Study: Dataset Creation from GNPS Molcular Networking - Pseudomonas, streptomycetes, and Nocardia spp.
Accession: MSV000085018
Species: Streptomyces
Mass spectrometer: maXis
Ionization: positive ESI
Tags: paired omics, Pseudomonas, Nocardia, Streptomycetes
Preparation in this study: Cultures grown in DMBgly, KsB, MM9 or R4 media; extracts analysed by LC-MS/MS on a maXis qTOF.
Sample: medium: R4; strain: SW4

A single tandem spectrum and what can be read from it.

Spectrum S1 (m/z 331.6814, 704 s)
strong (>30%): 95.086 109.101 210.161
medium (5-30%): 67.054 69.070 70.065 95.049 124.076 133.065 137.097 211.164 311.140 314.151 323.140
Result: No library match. Formula: undetermined. Small ions: 124.076 C7H10NO+, 109.101 C8H13+, 95.086 C7H11+, 95.049 C6H7O+, 70.065 C4H8N+, 69.070 C5H9+, 67.054 C5H7+. Commonly read as 70.065 (proline immonium), though other structures fit.
